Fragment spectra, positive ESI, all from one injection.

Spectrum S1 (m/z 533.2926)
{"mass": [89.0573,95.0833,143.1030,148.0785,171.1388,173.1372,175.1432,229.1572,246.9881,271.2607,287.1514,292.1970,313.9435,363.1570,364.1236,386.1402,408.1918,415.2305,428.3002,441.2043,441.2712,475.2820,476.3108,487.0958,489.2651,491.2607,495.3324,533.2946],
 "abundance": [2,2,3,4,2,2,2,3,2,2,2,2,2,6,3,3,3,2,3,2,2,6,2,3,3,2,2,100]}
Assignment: Ion formula probably C24H46NaO11+. A better scan would help confirm this. Elutes at 5.0 min.

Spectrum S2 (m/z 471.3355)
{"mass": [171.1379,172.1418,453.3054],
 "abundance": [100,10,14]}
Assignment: Candidate ion formulas, none certain: C24H47N4O3S+ (59% of fragment height). Elutes at 4.9 min.

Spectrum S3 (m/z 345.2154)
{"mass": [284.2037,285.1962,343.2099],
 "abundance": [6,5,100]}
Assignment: Ion formula probably C20H29N2O3+. A better scan would help confirm this. Much of the strong signal is not assigned to this ion. Elutes at 4.8 min.

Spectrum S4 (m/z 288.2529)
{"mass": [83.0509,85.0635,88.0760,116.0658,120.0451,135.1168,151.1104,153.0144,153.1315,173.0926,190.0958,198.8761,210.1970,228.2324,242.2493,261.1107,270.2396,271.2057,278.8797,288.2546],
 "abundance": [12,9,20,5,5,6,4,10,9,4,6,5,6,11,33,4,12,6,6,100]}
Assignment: Peaks explained: 228.2324 C14H30NO+, 88.0760 C4H10NO+. Likely formula C16H33NO3 ([M+H]+, ion C16H34NO3+). Elutes at 4.7 min.

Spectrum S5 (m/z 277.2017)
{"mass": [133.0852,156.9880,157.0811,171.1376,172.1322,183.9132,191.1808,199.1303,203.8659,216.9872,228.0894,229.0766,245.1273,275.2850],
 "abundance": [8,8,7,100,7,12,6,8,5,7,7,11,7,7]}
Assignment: Ion formula probably C14H29O5+. A better scan would help confirm this. Elutes at 4.8 min.

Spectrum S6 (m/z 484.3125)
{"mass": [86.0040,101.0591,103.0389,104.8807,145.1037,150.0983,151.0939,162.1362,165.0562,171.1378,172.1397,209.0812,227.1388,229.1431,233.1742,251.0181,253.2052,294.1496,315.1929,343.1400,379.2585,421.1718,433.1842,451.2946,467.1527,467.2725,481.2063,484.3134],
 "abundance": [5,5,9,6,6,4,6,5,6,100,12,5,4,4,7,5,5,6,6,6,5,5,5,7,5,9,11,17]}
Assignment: Tentatively CCCCCCCC(=O)OCCOCCOCCOCCOCCOCCOCC(=O)O (C22H42O10, [M+NH4]+). A better scan would help confirm this. Elutes at 4.9 min.
Possible structures for C22H42O10 [M+NH4]+ (probability): CCCCCCCC(=O)OCCOCCOCCOCCOCCOCCOCC(=O)O 68% | other 32%

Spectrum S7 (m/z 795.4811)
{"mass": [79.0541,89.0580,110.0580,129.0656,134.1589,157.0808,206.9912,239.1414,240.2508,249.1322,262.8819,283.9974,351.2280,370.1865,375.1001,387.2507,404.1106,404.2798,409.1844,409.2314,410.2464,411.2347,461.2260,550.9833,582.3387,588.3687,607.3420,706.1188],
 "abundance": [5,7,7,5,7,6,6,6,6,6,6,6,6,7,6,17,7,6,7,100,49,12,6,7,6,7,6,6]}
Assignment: Ion formula C48H68NaO8+; adduct and structure open. Another ion of the same compound would help confirm this. Elutes at 4.7 min.

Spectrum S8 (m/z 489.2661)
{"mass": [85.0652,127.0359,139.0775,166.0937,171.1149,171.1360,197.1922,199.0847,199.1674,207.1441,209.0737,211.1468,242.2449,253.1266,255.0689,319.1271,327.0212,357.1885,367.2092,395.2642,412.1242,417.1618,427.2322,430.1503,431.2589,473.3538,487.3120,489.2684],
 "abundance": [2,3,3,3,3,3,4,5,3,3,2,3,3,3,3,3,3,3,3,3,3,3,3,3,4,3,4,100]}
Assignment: Ion formula probably C22H42NaO10+. A better scan would help confirm this. Elutes at 4.9 min.

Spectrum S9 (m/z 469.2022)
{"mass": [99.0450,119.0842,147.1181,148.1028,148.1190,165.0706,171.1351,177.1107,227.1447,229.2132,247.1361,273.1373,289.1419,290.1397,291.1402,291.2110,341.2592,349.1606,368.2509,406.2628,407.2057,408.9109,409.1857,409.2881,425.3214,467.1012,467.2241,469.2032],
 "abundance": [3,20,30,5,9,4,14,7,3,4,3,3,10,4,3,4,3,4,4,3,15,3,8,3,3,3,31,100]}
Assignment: Ion formula probably C21H34NaO10+. A better scan would help confirm this. Elutes at 4.9 min.

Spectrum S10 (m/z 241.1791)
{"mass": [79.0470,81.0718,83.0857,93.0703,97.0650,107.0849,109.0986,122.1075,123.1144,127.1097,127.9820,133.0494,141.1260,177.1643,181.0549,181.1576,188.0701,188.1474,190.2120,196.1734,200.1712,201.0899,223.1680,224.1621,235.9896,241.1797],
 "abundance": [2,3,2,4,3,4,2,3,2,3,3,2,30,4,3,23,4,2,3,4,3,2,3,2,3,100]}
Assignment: Peaks explained: 181.1576 C12H21O+, 177.1643 C13H21+, 107.0849 C8H11+. Ion formula probably C14H25O3+. Elutes at 4.8 min.

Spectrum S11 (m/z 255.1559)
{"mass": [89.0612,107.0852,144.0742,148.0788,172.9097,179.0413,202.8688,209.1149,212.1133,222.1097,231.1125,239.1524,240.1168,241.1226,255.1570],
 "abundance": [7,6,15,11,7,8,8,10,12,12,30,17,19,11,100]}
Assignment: Ion formula probably C12H24NaO4+. A better scan would help confirm this. Much of the strong signal is not assigned to this ion. Elutes at 4.7 min.

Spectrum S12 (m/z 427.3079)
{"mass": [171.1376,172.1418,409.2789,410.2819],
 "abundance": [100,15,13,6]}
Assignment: Candidate ion formulas, none certain: C25H39N4O2+ (66% of fragment height). Elutes at 4.9 min.

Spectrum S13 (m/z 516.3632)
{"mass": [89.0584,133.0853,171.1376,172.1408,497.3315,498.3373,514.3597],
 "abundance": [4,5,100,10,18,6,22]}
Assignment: Candidate ion formulas, none certain: C26H50N3O7+ (51% of fragment height). Elutes at 4.9 min.

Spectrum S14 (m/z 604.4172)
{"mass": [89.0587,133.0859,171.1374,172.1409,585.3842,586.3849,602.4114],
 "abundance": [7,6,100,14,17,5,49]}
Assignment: Small ions: 133.0859 C6H13O3+, 89.0587 C4H9O2+. Elutes at 5.0 min.

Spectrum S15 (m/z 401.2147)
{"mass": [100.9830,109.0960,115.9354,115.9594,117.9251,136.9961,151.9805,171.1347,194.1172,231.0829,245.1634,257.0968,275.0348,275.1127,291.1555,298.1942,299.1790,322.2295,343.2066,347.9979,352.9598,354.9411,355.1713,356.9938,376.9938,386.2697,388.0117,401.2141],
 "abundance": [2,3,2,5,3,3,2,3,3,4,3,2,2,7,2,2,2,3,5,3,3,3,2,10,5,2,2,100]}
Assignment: Ion formula C18H34NaO8+; adduct and structure open. A better scan would help confirm this. Elutes at 4.9 min.

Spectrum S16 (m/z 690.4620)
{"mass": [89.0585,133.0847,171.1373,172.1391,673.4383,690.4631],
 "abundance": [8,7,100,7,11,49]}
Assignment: Main product ions: 673.4383 C32H65O14+, 171.1373 C10H19O2+, 89.0585 C4H9O2+. Likely CCCCCCCC(=O)OCCOCCOCCOCCOCCOCCOCCOCCOCCOCCOCCOCCO (C32H64O14, [M+NH4]+). Likely class: Fatty Acyls. Elutes at 5.0 min.
Possible structures for C32H64O14 [M+NH4]+ (probability): CCCCCCCC(=O)OCCOCCOCCOCCOCCOCCOCCOCCOCCOCCOCCOCCO 76% | other 24%

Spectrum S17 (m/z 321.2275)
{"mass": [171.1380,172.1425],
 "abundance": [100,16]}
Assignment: Likely 2-[2-[2-(2-hydroxyethoxy)ethoxy]ethoxy]ethyl octanoate, CCCCCCCC(=O)OCCOCCOCCOCCO (C16H32O6, [M+H]+). Likely class: Fatty Acyls. A better scan would help confirm this. Elutes at 4.8 min.
Possible structures for C16H32O6 [M+H]+ (probability): 2-[2-[2-(2-hydroxyethoxy)ethoxy]ethoxy]ethyl octanoate, CCCCCCCC(=O)OCCOCCOCCOCCO 74% | other 26%

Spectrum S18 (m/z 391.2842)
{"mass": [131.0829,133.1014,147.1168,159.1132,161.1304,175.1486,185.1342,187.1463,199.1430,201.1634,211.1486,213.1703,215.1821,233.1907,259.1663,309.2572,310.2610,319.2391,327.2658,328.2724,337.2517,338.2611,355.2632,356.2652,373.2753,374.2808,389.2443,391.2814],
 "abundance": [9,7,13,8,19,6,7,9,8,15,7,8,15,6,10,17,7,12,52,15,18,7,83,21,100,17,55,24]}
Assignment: Main product ions: 373.2753 C24H37O3+, 355.2632 C24H35O2+. Tentatively 12-Ketolithocholic acid, CC(CCC(=O)O)C1CCC2C3CCC4CC(O)CCC4(C)C3CC(=O)C12C (C24H38O4, [M+H]+). Likely class: Steroids and steroid derivatives. Elutes at 4.8 min.
Possible structures for C24H38O4 [M+H]+ (probability): 12-Ketolithocholic acid, CC(CCC(=O)O)C1CCC2C3CCC4CC(O)CCC4(C)C3CC(=O)C12C 56% | CC(CCC(=O)O)C1CCC2C3CCC4CCCCC4(C)C3C(=O)C(O)C12C 7% | 3beta-Hydroxy-11-oxo-5beta-cholan-24-oic Acid, CC(CCC(=O)O)C1CCC2C3CCC4CC(O)CCC4(C)C3C(=O)CC12C 4% | 3a,7k-chenodeoxy-cholic-acid, CC(CCC(=O)O)C1CCC2C3C(=O)CC4CC(O)CCC4(C)C3CCC12C 4% | 7beta-Hydroxy-12-oxo-5beta-cholan-24-oic Acid, CC(CCC(=O)O)C1CCC2C3C(O)CC4CCCCC4(C)C3CC(=O)C12C 4% | other 25%

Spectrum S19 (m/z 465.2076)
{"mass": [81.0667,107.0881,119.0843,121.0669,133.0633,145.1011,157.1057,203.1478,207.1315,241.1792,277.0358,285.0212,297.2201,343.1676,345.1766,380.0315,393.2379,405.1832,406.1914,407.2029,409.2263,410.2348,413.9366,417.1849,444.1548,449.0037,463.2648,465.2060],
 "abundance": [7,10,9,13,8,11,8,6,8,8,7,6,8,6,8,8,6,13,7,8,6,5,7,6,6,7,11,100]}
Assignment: Ion formula probably C22H34NaO9+. A better scan would help confirm this. Elutes at 4.8 min.

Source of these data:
Organism: Homo sapiens
Instrument: maXis impact HD
Preparation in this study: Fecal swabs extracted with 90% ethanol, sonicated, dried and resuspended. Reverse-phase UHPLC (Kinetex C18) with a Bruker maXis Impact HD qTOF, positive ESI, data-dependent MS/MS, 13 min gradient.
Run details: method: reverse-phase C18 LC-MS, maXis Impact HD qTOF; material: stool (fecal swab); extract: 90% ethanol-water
Data set: American Gut Phase 1 - Metabolomics
